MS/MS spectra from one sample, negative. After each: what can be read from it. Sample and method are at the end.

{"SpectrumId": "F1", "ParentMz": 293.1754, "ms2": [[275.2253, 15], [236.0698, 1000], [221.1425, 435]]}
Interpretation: Ion formula probably C17H25O4-. This scan alone may not settle the call. Much of the strong signal is not assigned to this ion. Eluted at 73.3 min. Energy setting: 35.

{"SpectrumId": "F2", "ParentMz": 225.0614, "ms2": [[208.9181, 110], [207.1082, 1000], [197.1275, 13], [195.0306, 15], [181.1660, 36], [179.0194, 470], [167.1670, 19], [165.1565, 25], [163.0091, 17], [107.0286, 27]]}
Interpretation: Ion formula probably C7H13O8-. Much of the strong signal is not assigned to this ion. The spectrum may be mixed. Eluted at 73.5 min. Energy setting: 35.

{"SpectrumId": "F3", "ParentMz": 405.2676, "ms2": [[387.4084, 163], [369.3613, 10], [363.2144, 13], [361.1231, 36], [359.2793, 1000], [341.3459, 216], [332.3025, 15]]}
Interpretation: Tentative formulas, best first: C21H41O5S- (score 0.11, explains 42%). Eluted at 73.6 min. Energy setting: 35.

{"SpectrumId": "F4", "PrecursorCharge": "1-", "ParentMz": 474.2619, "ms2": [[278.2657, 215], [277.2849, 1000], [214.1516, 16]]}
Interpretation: Ion formula probably C23H41NO7P-. This scan alone may not settle the call. Eluted at 73.7 min. Energy setting: 35.

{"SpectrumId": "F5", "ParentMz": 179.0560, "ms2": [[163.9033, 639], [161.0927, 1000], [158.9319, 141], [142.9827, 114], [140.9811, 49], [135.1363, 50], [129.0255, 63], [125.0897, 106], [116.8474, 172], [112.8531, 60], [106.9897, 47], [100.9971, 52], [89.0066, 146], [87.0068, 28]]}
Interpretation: Ion formula probably C6H11O6-. Much of the strong signal is not assigned to this ion. Eluted at 74.2 min. Energy setting: 35.

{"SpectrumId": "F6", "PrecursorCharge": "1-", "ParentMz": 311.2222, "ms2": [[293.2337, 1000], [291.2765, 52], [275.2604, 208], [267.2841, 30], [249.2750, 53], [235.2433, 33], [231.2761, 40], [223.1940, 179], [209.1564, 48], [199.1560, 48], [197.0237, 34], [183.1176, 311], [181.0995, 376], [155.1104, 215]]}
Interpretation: Ion formula probably C18H31O4-. Much of the strong signal is not assigned to this ion. Eluted at 74.3 min. Energy setting: 35.

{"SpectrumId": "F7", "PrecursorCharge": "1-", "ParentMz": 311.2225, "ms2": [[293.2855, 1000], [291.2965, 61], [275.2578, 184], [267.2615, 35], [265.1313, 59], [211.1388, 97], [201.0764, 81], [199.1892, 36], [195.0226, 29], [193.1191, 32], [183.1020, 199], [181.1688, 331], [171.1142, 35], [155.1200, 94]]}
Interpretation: Ion formula probably C18H31O4-. Much of the strong signal is not assigned to this ion. Eluted at 74.6 min. Energy setting: 35.

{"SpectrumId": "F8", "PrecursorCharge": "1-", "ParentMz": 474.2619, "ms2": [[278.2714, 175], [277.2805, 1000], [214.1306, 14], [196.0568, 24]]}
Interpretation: Ion formula probably C23H41NO7P-. This scan alone may not settle the call. Much of the strong signal is not assigned to this ion. Eluted at 74.9 min. Energy setting: 35.

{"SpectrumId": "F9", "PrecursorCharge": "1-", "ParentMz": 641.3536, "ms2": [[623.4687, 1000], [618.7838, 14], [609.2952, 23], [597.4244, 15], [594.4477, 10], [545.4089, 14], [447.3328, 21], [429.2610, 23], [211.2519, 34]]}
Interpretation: Ion formula probably C33H53O12-. This scan alone may not settle the call. Much of the strong signal is not assigned to this ion. Eluted at 75.5 min. Energy setting: 35.

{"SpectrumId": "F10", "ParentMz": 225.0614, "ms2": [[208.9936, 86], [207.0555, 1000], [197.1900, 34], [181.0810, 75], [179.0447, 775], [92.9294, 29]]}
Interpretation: Ion formula probably C7H13O8-. Much of the strong signal is not assigned to this ion. Eluted at 75.5 min. Energy setting: 35.

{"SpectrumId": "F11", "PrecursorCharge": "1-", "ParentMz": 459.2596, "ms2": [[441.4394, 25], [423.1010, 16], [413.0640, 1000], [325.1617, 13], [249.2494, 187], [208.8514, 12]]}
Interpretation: Ion formula probably C23H39O9-. Much of the strong signal is not assigned to this ion. Eluted at 75.9 min. Energy setting: 35.

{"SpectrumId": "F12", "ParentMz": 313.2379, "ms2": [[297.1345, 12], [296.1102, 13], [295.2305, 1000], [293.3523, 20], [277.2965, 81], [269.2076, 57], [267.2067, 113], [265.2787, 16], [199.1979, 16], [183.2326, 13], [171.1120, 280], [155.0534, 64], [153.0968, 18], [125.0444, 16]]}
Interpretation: Ion formula probably C18H33O4-. Eluted at 76.0 min. Energy setting: 35.

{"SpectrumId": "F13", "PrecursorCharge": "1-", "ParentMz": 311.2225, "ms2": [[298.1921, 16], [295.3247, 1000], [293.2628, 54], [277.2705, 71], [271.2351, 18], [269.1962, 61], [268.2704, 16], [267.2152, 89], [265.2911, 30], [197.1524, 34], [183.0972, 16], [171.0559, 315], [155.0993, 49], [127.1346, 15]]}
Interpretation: Ion formula probably C18H31O4-. Much of the strong signal is not assigned to this ion. Eluted at 76.1 min. Energy setting: 35.

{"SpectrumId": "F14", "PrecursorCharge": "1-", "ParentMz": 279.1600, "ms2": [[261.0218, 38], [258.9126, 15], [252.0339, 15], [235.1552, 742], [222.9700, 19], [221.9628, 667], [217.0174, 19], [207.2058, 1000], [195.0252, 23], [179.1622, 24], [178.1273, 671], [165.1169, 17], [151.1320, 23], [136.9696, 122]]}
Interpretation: Ion formula probably C16H23O4-. Much of the strong signal is not assigned to this ion. Eluted at 76.8 min. Energy setting: 35.

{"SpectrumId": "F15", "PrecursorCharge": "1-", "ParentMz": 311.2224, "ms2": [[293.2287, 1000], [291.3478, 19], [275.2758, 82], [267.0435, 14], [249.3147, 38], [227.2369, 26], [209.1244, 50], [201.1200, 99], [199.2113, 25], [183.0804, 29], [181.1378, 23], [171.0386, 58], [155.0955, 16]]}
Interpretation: Ion formula probably C18H31O4-. This scan alone may not settle the call. Much of the strong signal is not assigned to this ion. Eluted at 76.8 min. Energy setting: 35.

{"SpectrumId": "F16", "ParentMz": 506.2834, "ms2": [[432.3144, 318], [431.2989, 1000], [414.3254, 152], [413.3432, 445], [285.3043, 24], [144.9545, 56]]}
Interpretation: Composition C28H41O8-; not identified further. The selected precursor is its M+1 isotope peak. Eluted at 77.1 min. Energy setting: 35.

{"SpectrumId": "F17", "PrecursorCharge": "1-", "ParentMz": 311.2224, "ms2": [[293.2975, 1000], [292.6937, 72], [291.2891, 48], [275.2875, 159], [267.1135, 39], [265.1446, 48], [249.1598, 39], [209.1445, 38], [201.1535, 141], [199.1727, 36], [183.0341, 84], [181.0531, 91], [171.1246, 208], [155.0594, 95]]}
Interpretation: Ion formula probably C18H31O4-. This scan alone may not settle the call. Much of the strong signal is not assigned to this ion. Eluted at 77.2 min. Energy setting: 35.

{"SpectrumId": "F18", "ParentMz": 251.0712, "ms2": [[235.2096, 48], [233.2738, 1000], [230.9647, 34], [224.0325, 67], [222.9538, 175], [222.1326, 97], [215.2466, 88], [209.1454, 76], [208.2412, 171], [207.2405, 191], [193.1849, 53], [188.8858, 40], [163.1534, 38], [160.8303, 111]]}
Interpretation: Composition C16H11O3-; not identified further. This scan alone may not settle the call. Much of the strong signal is not assigned to this ion. Eluted at 77.5 min. Energy setting: 35.

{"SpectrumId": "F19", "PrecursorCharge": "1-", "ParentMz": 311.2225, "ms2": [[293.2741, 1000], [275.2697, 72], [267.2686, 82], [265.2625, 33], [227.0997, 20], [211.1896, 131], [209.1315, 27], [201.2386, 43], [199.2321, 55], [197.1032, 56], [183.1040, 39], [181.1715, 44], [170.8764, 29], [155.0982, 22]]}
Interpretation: Ion formula probably C18H31O4-. Much of the strong signal is not assigned to this ion. Eluted at 77.7 min. Energy setting: 35.

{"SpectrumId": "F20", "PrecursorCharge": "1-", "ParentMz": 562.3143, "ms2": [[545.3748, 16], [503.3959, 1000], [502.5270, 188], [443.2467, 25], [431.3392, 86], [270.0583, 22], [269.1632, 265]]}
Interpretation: Ion formula probably C27H49NO9P-. Much of the strong signal is not assigned to this ion. Eluted at 78.0 min. Energy setting: 35.

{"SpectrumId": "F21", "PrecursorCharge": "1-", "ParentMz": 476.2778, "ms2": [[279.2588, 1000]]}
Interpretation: Composition C23H43NO7P-; not identified further. This scan alone may not settle the call. Eluted at 78.2 min. Energy setting: 35.

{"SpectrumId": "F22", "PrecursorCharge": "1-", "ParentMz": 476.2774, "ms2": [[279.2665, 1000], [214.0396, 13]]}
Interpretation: Composition C23H43NO7P-; not identified further. This scan alone may not settle the call. Eluted at 78.2 min. Energy setting: 35.

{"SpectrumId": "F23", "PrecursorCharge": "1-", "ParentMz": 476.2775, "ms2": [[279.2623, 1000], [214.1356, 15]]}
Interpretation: Ion formula probably C23H43NO7P-. This scan alone may not settle the call. Eluted at 78.3 min. Energy setting: 35.

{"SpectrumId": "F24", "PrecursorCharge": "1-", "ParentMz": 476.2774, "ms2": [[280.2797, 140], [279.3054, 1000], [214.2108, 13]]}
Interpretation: C23H43NO7P-; most likely C23H44NO7P as [M-H]-. No structure assigned. Likely class: Glycerophospholipids. This scan alone may not settle the call. Confidence 0.93. Eluted at 78.3 min. Energy setting: 35.
Assigned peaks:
  279.3054 = C20H39- (C3H4NO7P lost)

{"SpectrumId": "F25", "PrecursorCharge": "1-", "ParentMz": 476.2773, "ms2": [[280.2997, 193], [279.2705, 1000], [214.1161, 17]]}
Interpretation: C23H43NO7P-; most likely C23H44NO7P as [M-H]-. No structure assigned. Likely class: Glycerophospholipids. This scan alone may not settle the call. Confidence 0.93. Eluted at 78.3 min. Energy setting: 35.
Assigned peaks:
  279.2705 = C19H35O- (C4H8NO6P lost)

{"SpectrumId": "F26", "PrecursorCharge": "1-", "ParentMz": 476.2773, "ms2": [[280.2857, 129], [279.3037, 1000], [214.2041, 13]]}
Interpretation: Composition C23H43NO7P-; not identified further. This scan alone may not settle the call. Eluted at 78.4 min. Energy setting: 35.

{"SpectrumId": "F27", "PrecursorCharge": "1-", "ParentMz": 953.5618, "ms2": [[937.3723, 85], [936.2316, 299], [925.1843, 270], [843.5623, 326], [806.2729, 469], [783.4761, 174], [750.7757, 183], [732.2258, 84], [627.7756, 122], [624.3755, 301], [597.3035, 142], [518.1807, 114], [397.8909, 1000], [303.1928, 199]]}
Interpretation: Ion formula probably C46H87N2O14P2-. This ion alone may not settle the call. Much of the strong signal is not assigned to this ion. Eluted at 78.5 min. Energy setting: 35.

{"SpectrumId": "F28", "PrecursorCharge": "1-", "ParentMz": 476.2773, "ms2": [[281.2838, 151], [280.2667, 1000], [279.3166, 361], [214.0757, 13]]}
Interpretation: Composition C23H43NO7P-; not identified further. This scan alone may not settle the call. Eluted at 78.5 min. Energy setting: 35.

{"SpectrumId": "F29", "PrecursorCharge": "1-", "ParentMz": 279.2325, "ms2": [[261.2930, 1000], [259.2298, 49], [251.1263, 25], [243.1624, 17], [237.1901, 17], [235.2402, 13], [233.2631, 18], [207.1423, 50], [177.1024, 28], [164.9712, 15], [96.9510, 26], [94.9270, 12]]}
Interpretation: Ion formula probably C18H31O2-. Much of the strong signal is not assigned to this ion. Eluted at 78.6 min. Energy setting: 35.

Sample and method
Listed for the study as a whole: Petroselinum crispum, blank sample
Instrument: LTQ-FT (Thermo Fisher Scientific)
Sample: treatment: cultivation shelf grown; cultivar: Paramount; organism: Petroselinum crispum; tissue: shoot
Data set: LC-MS analysis of parsley
